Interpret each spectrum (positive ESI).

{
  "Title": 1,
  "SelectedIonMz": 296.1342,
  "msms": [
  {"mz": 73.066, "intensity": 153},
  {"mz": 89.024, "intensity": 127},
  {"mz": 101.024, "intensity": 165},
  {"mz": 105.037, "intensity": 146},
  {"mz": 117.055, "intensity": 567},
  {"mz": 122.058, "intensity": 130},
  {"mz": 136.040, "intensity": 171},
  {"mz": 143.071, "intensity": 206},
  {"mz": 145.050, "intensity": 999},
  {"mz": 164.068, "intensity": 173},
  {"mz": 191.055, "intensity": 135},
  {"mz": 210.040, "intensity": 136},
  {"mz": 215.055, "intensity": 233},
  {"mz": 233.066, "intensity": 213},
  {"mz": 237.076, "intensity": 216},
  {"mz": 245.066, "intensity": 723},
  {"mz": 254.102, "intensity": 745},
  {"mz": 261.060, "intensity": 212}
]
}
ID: Tentative composition C11H22NO8+. This scan alone may not settle the call. Estimated probability 0.68. Retention 2.0 min.
Fragment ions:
233.066 C9H13O7+
215.055 C9H11O6+
191.055 C7H11O6+
145.050 C6H9O4+
117.055 C5H9O3+
101.024 C4H5O3+
89.024 C3H5O3+
73.066 C4H9O+

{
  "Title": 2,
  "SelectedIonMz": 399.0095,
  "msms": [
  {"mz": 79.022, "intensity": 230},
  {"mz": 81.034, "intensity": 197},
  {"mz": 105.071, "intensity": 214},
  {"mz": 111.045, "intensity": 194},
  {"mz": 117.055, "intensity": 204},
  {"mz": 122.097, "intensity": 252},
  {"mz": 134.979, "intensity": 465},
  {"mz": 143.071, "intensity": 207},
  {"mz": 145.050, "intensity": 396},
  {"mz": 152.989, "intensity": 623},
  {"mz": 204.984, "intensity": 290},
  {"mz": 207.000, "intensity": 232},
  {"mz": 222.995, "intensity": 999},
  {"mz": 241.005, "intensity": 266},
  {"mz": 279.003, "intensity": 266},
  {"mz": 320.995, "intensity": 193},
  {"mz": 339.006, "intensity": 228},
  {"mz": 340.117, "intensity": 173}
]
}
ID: Low-mass fragments fit 122.097 C8H12N+, 117.055 C5H9O3+, 111.045 C6H7O2+, 105.071 C8H9+, 81.034 C5H5O+. Formula: undetermined. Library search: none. Retention 2.0 min.

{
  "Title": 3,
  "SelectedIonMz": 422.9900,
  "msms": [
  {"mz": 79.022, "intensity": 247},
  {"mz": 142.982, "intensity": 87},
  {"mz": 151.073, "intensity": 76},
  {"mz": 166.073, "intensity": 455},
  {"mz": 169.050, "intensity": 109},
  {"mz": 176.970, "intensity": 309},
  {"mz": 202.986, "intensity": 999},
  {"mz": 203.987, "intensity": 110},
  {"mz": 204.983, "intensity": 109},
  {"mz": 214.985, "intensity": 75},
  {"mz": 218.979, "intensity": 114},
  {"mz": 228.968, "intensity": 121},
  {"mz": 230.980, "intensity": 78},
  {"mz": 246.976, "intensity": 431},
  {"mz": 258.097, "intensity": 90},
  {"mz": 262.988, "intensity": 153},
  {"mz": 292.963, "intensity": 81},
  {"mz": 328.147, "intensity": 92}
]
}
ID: Formula: undetermined. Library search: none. Retention 2.0 min.

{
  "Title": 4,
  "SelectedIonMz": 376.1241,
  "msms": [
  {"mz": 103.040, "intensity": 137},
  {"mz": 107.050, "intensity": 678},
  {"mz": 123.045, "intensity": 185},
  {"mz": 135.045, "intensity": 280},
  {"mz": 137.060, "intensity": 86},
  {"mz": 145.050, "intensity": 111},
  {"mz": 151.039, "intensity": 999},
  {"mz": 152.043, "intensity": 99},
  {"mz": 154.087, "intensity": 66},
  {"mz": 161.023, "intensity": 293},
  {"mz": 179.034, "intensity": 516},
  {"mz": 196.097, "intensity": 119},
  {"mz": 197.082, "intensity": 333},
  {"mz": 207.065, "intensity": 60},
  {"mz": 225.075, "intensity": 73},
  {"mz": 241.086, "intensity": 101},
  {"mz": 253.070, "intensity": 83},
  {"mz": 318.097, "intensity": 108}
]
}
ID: Low-mass fragments fit 154.087 C8H12NO2+, 123.045 C7H7O2+, 107.050 C7H7O+, 103.040 C4H7O3+. Formula: undetermined. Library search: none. Retention 2.0 min.

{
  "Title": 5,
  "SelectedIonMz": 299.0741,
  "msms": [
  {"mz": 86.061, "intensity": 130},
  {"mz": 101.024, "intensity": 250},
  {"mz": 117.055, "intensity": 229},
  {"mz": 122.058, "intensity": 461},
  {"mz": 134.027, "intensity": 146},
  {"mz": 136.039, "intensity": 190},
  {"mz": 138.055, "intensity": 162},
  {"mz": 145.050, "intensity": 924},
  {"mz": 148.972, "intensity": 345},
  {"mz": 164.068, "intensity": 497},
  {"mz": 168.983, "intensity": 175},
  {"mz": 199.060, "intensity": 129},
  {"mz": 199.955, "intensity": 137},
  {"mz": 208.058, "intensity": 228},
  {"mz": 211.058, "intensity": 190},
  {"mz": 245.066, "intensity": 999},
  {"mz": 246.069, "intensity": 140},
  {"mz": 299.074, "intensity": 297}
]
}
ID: Low-mass fragments fit 138.055 C7H8NO2+, 117.055 C5H9O3+, 101.024 C4H5O3+, 86.061 C4H8NO+. Formula: undetermined. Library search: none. Retention 2.0 min.

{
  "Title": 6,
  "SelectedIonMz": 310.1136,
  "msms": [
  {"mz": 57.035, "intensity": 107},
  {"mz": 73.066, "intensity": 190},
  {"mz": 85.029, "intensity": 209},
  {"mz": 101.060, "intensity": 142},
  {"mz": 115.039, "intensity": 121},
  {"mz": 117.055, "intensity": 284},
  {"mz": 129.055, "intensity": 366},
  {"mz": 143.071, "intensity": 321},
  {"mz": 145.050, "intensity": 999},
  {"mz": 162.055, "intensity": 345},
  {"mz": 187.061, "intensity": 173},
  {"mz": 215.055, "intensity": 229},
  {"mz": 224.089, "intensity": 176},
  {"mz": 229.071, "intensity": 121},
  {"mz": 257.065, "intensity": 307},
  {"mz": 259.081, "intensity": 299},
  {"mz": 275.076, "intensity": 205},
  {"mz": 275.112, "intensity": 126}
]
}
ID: Low-mass fragments fit 129.055 C6H9O3+, 117.055 C5H9O3+, 115.039 C5H7O3+, 101.060 C5H9O2+, 85.029 C4H5O2+. Formula: undetermined. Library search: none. Retention 2.0 min.

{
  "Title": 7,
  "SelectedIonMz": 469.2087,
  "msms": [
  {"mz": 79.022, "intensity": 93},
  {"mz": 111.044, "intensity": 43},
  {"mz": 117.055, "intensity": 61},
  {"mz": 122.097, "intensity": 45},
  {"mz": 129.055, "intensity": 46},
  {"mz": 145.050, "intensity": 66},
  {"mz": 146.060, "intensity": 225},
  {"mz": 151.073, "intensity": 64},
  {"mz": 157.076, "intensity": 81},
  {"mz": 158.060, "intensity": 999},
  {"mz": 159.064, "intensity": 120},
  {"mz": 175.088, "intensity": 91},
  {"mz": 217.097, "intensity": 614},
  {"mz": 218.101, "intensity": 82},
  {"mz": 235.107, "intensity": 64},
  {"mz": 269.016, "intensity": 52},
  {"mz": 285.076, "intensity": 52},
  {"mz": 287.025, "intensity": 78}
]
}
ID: Tentative composition C24H29N4O6+. Another ion of the same compound would help confirm this. Estimated probability 0.66. Retention 2.0 min.
Fragment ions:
285.076 C16H13O5+
217.097 C12H13N2O2+
175.088 C10H11N2O+
158.060 C10H8NO+
157.076 C10H9N2+
146.060 C9H8NO+
145.050 C6H9O4+
129.055 C6H9O3+
122.097 C8H12N+
117.055 C5H9O3+
111.044 C6H7O2+

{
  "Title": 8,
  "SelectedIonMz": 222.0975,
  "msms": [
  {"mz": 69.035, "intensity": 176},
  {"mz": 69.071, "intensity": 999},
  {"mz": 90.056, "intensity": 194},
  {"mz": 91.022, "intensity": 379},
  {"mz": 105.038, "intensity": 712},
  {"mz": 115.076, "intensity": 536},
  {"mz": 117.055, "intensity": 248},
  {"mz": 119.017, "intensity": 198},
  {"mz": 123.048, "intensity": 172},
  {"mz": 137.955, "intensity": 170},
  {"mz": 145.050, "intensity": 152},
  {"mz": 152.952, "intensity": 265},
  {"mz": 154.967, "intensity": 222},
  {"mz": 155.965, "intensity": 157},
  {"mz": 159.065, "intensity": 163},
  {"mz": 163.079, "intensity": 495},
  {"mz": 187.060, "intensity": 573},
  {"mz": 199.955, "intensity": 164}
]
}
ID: Tentative composition C8H16NO6+. This scan alone may not settle the call. Retention 2.1 min.

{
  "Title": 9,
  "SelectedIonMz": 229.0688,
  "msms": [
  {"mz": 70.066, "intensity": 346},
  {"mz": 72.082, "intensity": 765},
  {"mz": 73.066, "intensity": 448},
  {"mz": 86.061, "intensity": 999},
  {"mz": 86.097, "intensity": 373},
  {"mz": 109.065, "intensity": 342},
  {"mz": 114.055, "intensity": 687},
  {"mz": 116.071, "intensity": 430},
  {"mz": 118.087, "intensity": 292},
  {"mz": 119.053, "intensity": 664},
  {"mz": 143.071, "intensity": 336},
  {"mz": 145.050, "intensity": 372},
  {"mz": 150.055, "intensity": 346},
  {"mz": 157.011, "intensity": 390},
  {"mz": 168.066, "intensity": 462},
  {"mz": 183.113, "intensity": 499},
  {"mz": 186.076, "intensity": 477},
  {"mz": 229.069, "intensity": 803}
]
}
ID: Low-mass fragments fit 86.061 C4H8NO+. Formula: undetermined. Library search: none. Retention 2.1 min.

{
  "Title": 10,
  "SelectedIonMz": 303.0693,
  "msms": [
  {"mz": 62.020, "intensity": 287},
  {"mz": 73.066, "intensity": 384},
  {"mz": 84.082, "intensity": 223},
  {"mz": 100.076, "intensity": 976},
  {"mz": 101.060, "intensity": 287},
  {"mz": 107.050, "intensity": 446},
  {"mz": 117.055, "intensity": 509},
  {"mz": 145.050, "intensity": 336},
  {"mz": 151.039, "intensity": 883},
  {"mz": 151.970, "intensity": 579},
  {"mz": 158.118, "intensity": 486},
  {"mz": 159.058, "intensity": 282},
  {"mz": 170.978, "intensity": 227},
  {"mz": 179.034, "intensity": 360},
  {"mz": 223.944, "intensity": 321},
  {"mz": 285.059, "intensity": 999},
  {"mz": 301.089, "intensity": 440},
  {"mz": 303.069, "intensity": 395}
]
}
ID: Low-mass fragments fit 117.055 C5H9O3+, 107.050 C7H7O+, 101.060 C5H9O2+, 100.076 C5H10NO+, 84.082 C5H10N+. Formula: undetermined. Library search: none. Retention 2.1 min.

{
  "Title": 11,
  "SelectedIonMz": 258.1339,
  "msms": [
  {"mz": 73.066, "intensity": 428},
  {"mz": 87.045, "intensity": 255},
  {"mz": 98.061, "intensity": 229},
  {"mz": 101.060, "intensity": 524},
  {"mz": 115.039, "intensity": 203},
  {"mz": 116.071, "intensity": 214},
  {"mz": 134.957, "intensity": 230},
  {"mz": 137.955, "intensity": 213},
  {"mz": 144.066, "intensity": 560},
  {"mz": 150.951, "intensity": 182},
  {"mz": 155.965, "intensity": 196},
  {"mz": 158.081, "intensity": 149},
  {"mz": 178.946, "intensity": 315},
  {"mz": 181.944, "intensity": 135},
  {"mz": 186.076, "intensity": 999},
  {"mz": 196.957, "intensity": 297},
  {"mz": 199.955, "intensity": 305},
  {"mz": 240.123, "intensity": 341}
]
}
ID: Tentative composition C12H20NO5+. The call may need more than this one scan. Estimated probability 0.53. Retention 2.1 min.
Fragment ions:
240.123 C12H18NO4+
186.076 C8H12NO4+
158.081 C7H12NO3+
115.039 C5H7O3+
101.060 C5H9O2+
87.045 C4H7O2+
73.066 C4H9O+

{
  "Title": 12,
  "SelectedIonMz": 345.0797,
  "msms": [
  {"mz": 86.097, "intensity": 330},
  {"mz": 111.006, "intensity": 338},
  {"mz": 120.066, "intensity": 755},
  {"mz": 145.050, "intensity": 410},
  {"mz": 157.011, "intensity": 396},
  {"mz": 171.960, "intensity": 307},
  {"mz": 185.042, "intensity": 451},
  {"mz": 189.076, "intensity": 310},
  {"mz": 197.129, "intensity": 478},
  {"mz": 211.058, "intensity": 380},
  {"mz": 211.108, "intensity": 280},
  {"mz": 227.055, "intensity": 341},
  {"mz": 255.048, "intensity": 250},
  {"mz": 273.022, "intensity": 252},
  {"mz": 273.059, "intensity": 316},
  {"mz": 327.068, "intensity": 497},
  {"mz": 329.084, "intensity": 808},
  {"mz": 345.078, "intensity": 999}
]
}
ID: Low-mass fragments fit 120.066 C4H10NO3+, 86.097 C5H12N+. Formula: undetermined. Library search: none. Retention 2.1 min.

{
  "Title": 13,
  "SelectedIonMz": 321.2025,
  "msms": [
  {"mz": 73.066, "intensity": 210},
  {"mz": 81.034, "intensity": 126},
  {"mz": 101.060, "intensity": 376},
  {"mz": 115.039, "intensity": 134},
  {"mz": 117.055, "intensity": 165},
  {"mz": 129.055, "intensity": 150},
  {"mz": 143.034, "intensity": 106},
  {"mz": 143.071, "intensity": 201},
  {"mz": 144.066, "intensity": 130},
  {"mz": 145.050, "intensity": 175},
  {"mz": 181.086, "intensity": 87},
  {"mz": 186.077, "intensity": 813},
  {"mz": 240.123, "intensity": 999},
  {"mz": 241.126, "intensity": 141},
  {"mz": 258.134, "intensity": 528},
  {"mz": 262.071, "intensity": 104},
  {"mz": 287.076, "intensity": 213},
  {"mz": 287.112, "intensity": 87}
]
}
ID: Low-mass fragments fit 144.066 C6H10NO3+, 143.034 C6H7O4+, 129.055 C6H9O3+, 117.055 C5H9O3+, 115.039 C5H7O3+, 101.060 C5H9O2+, 81.034 C5H5O+. Formula: undetermined. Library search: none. Retention 2.1 min.

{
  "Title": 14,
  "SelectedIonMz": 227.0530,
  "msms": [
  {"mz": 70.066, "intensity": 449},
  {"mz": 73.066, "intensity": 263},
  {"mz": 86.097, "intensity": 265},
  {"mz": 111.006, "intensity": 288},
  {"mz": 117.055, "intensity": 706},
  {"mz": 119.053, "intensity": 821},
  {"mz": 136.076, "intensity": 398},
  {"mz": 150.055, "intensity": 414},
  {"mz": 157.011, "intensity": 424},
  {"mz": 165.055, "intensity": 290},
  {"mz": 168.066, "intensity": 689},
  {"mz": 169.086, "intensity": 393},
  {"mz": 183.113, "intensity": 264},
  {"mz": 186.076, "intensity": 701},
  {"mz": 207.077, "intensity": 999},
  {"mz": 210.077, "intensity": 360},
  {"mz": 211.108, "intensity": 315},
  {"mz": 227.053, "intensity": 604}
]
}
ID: Low-mass fragments fit 117.055 C5H9O3+. Formula: undetermined. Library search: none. Retention 2.1 min.

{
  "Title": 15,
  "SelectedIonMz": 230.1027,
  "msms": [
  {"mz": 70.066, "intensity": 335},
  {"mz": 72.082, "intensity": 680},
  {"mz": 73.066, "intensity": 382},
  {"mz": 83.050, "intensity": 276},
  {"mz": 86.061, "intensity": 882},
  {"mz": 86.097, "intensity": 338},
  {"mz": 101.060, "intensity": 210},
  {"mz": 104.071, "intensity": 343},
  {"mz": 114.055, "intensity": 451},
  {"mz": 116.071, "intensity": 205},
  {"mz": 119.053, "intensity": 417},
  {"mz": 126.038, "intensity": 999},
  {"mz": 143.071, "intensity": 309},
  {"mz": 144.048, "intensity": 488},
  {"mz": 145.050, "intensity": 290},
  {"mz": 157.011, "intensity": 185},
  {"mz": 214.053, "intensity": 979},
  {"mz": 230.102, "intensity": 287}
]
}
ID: Likely formula C10H15NO5 ([M+H]+, ion C10H16NO5+). Estimated probability 0.79. Retention 2.1 min.
Fragment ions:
230.102 C10H16NO5+ precursor
145.050 C6H9O4+
116.071 C5H10NO2+
114.055 C5H8NO2+
104.071 C4H10NO2+
101.060 C5H9O2+
86.097 C5H12N+
86.061 C4H8NO+
83.050 C5H7O+
73.066 C4H9O+
72.082 C4H10N+
70.066 C4H8N+

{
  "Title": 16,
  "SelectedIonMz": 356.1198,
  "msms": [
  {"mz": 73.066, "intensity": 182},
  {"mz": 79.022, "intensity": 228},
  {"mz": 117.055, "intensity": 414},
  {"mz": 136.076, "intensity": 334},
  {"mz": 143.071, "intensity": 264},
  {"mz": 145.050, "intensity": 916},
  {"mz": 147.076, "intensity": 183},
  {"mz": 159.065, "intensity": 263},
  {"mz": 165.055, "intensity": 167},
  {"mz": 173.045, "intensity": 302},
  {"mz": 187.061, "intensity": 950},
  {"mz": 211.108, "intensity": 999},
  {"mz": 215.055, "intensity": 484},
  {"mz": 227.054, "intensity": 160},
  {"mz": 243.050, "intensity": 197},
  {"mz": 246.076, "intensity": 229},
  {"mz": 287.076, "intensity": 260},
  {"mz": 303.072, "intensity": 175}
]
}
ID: Formula candidates: C13H18N5O7+, score 0.53. The first would be C13H17N5O7 as [M+H]+. If C13H18N5O7+: peaks explained: 243.050 C10H11O7+, 215.055 C9H11O6+, 211.108 C10H15N2O3+, 187.061 C8H11O5+, 173.045 C7H9O5+, 165.055 C9H9O3+, 159.065 C7H11O4+, 147.076 C5H11N2O3+, 145.050 C6H9O4+, 136.076 C8H10NO+, 117.055 C5H9O3+, 73.066 C4H9O+. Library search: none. Retention 2.1 min.

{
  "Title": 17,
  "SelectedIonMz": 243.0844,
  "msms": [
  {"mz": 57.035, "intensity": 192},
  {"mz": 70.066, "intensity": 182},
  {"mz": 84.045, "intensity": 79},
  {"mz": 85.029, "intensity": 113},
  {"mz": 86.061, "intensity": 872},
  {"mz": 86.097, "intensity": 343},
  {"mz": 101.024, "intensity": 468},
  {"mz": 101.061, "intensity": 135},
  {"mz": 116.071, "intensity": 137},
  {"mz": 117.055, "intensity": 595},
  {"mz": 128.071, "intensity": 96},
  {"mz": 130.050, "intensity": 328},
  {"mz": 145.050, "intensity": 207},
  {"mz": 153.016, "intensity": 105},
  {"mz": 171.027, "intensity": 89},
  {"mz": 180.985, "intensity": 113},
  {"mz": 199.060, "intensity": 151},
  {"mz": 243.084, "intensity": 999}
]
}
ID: Low-mass fragments fit 117.055 C5H9O3+, 101.061 C5H9O2+, 101.024 C4H5O3+, 86.061 C4H8NO+, 85.029 C4H5O2+, 84.045 C4H6NO+. Formula: undetermined. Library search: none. Retention 2.1 min.

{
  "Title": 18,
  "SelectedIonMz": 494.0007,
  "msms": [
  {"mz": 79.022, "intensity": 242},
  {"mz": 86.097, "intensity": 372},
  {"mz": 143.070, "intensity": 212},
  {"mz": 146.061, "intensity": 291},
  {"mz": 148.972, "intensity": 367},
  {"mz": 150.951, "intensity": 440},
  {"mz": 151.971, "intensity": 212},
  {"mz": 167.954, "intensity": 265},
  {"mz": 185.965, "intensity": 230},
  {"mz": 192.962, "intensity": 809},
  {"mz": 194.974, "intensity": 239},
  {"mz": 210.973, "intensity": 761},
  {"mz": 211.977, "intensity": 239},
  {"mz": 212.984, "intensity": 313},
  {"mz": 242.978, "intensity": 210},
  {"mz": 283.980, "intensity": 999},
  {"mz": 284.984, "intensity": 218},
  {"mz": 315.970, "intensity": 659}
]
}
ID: Likely inorganic or metal-containing ion. Estimated probability 0.80. Retention 2.1 min.

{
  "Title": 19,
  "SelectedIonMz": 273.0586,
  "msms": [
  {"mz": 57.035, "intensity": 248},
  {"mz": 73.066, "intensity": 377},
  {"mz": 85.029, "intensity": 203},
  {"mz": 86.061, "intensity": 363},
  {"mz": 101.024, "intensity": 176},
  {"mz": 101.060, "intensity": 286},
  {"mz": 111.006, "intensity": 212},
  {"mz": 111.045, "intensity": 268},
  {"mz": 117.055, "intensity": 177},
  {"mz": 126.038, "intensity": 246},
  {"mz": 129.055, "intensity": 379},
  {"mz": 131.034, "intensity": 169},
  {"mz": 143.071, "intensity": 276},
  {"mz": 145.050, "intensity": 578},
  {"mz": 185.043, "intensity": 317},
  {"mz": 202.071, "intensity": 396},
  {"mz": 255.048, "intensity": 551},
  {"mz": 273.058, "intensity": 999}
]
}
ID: Neutral losses: C6H10O5 to 111.006. Low-mass fragments fit 131.034 C5H7O4+, 129.055 C6H9O3+, 117.055 C5H9O3+, 111.045 C6H7O2+, 101.060 C5H9O2+, 101.024 C4H5O3+, 86.061 C4H8NO+, 85.029 C4H5O2+. Formula: undetermined. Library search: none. Retention 2.1 min.

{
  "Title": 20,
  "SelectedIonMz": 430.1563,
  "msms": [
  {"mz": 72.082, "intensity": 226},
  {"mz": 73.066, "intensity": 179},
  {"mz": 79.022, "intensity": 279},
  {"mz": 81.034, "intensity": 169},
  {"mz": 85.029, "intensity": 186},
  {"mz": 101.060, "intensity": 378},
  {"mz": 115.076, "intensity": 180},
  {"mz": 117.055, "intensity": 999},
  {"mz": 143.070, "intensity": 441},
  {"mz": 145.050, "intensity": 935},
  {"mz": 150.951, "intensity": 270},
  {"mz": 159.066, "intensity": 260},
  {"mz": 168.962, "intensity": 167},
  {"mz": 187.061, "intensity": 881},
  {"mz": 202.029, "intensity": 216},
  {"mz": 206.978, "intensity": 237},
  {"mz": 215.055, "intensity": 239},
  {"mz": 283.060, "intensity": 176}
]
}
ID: Low-mass fragments fit 145.050 C6H9O4+, 117.055 C5H9O3+, 115.076 C6H11O2+, 101.060 C5H9O2+, 85.029 C4H5O2+, 81.034 C5H5O+. Formula: undetermined. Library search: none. Retention 2.1 min.

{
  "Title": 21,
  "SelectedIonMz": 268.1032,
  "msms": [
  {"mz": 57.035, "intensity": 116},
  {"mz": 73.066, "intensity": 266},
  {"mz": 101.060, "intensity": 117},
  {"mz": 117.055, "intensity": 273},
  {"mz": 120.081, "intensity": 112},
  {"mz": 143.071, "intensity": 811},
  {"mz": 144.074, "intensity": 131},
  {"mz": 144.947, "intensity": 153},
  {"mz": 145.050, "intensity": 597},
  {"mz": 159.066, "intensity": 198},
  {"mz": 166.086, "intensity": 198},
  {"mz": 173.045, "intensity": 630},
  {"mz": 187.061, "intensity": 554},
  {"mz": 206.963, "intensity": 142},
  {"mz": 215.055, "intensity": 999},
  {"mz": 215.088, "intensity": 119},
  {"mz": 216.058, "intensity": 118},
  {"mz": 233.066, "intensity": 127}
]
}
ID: Neutral losses: H2O + NH3 to 233.066. Low-mass fragments fit 117.055 C5H9O3+, 101.060 C5H9O2+. Formula: undetermined. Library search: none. Retention 2.1 min.

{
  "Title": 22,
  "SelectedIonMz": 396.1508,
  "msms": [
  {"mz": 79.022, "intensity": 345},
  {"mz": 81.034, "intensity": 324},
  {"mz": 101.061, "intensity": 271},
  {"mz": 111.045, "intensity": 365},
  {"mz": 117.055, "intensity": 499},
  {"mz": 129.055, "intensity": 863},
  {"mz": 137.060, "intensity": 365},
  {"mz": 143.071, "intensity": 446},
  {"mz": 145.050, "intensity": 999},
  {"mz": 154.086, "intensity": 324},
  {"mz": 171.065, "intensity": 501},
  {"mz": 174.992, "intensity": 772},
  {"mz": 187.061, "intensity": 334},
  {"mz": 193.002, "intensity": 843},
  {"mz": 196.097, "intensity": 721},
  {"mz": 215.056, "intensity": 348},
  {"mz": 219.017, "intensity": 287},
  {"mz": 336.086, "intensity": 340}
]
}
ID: Low-mass fragments fit 129.055 C6H9O3+, 117.055 C5H9O3+, 111.045 C6H7O2+, 101.061 C5H9O2+, 81.034 C5H5O+. Formula: undetermined. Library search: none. Retention 2.1 min.

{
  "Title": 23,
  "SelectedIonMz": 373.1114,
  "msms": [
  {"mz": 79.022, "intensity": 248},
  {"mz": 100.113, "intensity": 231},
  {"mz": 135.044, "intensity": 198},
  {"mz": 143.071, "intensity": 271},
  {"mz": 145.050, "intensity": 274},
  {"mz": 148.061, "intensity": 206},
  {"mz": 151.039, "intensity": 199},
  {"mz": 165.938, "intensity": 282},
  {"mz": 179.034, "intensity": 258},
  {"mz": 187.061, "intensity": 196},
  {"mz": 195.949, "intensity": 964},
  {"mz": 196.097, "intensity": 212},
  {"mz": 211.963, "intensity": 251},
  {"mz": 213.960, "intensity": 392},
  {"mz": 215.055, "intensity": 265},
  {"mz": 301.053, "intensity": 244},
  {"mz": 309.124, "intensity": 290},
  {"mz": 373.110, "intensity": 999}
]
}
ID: Low-mass fragments fit 100.113 C6H14N+. Formula: undetermined. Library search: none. Retention 2.1 min.

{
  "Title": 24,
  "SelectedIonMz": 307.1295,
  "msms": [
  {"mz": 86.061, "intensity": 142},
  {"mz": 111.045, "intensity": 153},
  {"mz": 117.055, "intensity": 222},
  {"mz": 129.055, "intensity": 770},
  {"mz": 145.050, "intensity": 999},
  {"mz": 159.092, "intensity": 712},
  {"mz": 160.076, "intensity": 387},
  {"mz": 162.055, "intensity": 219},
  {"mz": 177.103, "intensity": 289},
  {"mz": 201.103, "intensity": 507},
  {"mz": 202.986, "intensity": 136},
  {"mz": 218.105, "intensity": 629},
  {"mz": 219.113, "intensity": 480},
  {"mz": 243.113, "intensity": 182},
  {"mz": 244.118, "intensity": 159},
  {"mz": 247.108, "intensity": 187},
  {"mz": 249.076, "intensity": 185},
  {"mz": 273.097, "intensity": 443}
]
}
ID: Low-mass fragments fit 159.092 C10H11N2+, 129.055 C6H9O3+, 117.055 C5H9O3+, 111.045 C6H7O2+, 86.061 C4H8NO+. Formula candidates: C15H19N2O5+, score 0.10. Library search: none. Retention 2.1 min.

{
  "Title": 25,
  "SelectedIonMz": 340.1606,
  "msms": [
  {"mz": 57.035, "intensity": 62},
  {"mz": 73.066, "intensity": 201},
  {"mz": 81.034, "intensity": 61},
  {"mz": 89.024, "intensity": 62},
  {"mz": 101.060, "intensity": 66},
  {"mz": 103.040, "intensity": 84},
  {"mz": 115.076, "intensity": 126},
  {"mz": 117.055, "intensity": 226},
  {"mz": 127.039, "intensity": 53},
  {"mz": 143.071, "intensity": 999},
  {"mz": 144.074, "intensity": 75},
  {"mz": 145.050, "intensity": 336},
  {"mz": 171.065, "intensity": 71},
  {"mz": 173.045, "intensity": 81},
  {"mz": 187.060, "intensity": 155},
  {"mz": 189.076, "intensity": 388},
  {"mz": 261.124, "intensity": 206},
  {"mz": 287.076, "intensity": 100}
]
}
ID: Tentative composition C13H26NO9+. Another ion of the same compound would help confirm this. Estimated probability 0.55. Retention 2.2 min.
Fragment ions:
189.076 C8H13O5+
187.060 C8H11O5+
173.045 C7H9O5+
171.065 C8H11O4+
145.050 C6H9O4+
127.039 C6H7O3+
117.055 C5H9O3+
115.076 C6H11O2+
103.040 C4H7O3+
101.060 C5H9O2+
89.024 C3H5O3+
81.034 C5H5O+
73.066 C4H9O+
57.035 C3H5O+

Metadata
Sample origin: Fusarium fujikuroi
Acquired on: Q Exactive
Material: culture extract
Treatment: conditioned medium of R. solanacearum GMI1000 (ralsolamycin producer)
Medium: high-nitrogen ICI medium (60 mM NH4NO3)
Title: Fusarium
